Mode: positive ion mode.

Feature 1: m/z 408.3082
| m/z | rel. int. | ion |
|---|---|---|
| 113.1323 | 4 | C8H17+ |
| 149.0232 | 100 | C8H5O3+ |
| 167.0345 | 14 | C8H7O4+ |
| 221.1754 | 8 | C11H25O4+ |
| 250.1774 | 12 |  |
| 261.1468 | 4 |  |
| 266.1737 | 5 | C15H24NO3+ |
| 279.1586 | 11 | C16H23O4+ |
| 391.2856 | 59 | C24H39O4+ (NH3 lost) |
| 408.3105 | 20 | C24H42NO4+ (precursor) |
Interpretation: Likely formula C24H38O4 ([M+NH4]+, ion C24H42NO4+). Estimated probability 0.87. It comes off at 3.0 min.
Ranked candidates for C24H38O4 [M+NH4]+: 30% Bis(2-ethylhexyl) terephthalate, CCCCC(CC)COC(=O)c1ccc(C(=O)OCC(CC)CCCC)cc1; 9% bis(2-ethylhexyl) benzene-1,3-dicarboxylate, CCCCC(CC)COC(=O)c1cccc(C(=O)OCC(CC)CCCC)c1; 6% dioctyl benzene-1,4-dicarboxylate, CCCCCCCCOC(=O)c1ccc(C(=O)OCCCCCCCC)cc1; 4% bis(6-methylheptyl) benzene-1,3-dicarboxylate, CC(C)CCCCCOC(=O)c1cccc(C(=O)OCCCCCC(C)C)c1; 4% dioctyl benzene-1,3-dicarboxylate, CCCCCCCCOC(=O)c1cccc(C(=O)OCCCCCCCC)c1; 47% not listed

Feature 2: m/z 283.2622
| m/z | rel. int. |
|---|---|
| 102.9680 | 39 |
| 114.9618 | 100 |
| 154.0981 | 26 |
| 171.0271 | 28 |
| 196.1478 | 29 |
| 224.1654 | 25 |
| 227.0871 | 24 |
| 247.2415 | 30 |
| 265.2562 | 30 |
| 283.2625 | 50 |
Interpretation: Best ion formula, uncertain: C18H35O2+. It comes off at 3.1 min.

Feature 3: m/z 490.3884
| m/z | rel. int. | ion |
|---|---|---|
| 83.0871 | 4 |  |
| 100.1124 | 46 | C6H14N+ |
| 310.2091 | 2 |  |
| 371.2361 | 2 |  |
| 391.2873 | 6 |  |
| 455.3254 | 3 |  |
| 472.3656 | 3 |  |
| 490.3892 | 100 | C30H52NO4+ (precursor) |
Interpretation: Likely formula C30H51NO4 ([M+H]+, ion C30H52NO4+). This scan alone may not settle the call. Estimated probability 0.82. It comes off at 3.1 min.

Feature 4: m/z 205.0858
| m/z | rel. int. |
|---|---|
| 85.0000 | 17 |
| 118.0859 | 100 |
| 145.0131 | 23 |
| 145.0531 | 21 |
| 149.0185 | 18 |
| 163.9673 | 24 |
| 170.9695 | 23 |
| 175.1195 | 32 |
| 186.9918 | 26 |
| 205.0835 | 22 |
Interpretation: Best ion formula, uncertain: C12H13O3+. The call may need more than this one scan. Some main peaks are unassigned, so the spectrum may be mixed. It comes off at 3.1 min.

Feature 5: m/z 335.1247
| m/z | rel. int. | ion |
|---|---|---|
| 149.0232 | 11 | C8H5O3+ |
| 205.0834 | 1 | C10H14NaO3+ |
| 223.0963 | 1 | C12H15O4+ |
| 234.1586 | 1 |  |
| 252.0996 | 1 |  |
| 252.1276 | 1 |  |
| 252.1695 | 1 |  |
| 256.9627 | 1 |  |
| 282.2507 | 1 |  |
| 335.1256 | 100 | C19H20NaO4+ (precursor) |
Interpretation: Likely Benzyl butyl phthalate, CCCCOC(=O)c1ccccc1C(=O)OCc1ccccc1 or a close isomer (C19H20O4, [M+Na]+). This ion alone may not settle the call. Estimated probability 0.80. It comes off at 3.1 min.

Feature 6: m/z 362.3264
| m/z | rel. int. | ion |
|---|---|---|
| 57.0731 | 5 |  |
| 71.0876 | 4 |  |
| 95.0862 | 4 | C7H11+ |
| 253.2523 | 29 | C17H33O+ |
| 271.2630 | 8 | C17H35O2+ (C3H9NO2 lost) |
| 327.2896 | 100 | C20H39O3+ (H2O + NH3 lost) |
| 345.3000 | 52 | C20H41O4+ (NH3 lost) |
| 362.3269 | 16 | C20H44NO4+ (precursor) |
Interpretation: Likely the lipid MG 17:0 (C20H40O4, [M+NH4]+). Estimated probability 0.83. It comes off at 3.2 min.

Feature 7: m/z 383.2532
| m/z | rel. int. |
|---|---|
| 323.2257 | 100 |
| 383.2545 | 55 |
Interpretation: Best ion formula, uncertain: C20H40KO4+. This ion alone may not settle the call. Some main peaks are unassigned, so the spectrum may be mixed. It comes off at 3.2 min.

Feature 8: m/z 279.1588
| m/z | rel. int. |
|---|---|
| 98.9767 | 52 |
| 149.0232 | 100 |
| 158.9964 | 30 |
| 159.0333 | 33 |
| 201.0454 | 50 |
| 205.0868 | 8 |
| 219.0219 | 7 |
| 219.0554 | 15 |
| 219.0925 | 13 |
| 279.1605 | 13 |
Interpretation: Probably not a sample metabolite as such: calcium adduct ion, CaC10H27N2O4+. Estimated probability 0.73. It comes off at 3.2 min.

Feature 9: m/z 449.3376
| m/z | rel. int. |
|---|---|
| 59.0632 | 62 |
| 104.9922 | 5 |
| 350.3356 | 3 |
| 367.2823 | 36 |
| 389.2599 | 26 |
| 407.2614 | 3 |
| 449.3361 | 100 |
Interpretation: Best ion formula, uncertain: C26H45N2O4+. This ion alone may not settle the call. It comes off at 3.2 min.

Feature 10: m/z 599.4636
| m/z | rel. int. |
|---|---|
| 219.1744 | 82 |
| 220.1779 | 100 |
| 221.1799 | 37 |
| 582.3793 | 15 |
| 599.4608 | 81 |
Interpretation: Best ion formula, uncertain: C36H64NaO5+. This ion alone may not settle the call. It comes off at 3.2 min.

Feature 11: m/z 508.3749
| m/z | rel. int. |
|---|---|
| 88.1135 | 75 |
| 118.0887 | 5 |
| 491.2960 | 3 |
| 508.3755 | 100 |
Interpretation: Best ion formula, uncertain: C28H55KNO4+. This ion alone may not settle the call. It comes off at 3.3 min.

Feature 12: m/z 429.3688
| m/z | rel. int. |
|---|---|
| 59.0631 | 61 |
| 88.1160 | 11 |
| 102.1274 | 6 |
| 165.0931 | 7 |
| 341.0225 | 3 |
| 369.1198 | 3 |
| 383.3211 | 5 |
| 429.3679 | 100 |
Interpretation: Best ion formula, uncertain: C29H49O2+. This scan alone may not settle the call. It comes off at 3.4 min.

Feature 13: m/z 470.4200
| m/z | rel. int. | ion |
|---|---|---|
| 55.0576 | 4 |  |
| 83.0875 | 8 |  |
| 100.1128 | 61 | C6H14N+ |
| 102.1307 | 6 |  |
| 393.2595 | 4 |  |
| 417.3746 | 37 | C28H49O2+ (2 H2O + NH3 lost) |
| 435.3750 | 36 |  |
| 435.4007 | 22 |  |
| 453.3938 | 13 | C28H53O4+ (NH3 lost) |
| 470.4201 | 100 | C28H56NO4+ (precursor) |
Interpretation: The ion is C28H56NO4+. This scan alone may not settle the call. Estimated probability 0.94. It comes off at 3.4 min.
Ranked candidates for C28H55NO4 [M+H]+: 5% CCCCCCCCCCCCCCCCCCOC(=O)C(CC(C)C)N(C)C(=O)OCC; 5% CCCCCCCCCCCCCCCCCOC(=O)C(CC(C)C)N(C)C(=O)OCCC; 4% CCCCCCCCCCCCCCCOC(=O)C(CC(C)C)N(C)C(=O)OCC(C)(C)C; 4% CCCCCCCCCCCCCCCCOC(=O)C(CC(C)C)N(C)C(=O)OCC(C)C; 3% CCCCCCCCCCCCCCCCOC(=O)C(CC(C)C)N(C)C(=O)OCCCC; 79% not listed

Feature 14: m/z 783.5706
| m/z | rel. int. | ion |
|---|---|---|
| 393.2968 | 100 | C22H42NaO4+ |
| 413.2651 | 40 | C24H38NaO4+ |
| 783.5728 | 42 | C46H80NaO8+ (precursor) |
Interpretation: Likely formula C46H80O8 ([M+Na]+, ion C46H80NaO8+). Estimated probability 0.83. It comes off at 3.4 min.

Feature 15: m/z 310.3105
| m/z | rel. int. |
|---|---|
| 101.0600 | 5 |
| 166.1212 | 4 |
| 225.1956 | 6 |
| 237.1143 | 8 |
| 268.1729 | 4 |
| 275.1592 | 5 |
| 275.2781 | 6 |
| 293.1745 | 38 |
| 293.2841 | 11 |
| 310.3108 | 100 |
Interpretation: The ion is C20H40NO+. This scan alone may not settle the call. It comes off at 3.6 min.

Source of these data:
Organism: Homo sapiens
This injection: material: plasma; method: reversed-phase LC-MS, positive mode, QTOF; clinical group: healthy control; treatment: rest
Study: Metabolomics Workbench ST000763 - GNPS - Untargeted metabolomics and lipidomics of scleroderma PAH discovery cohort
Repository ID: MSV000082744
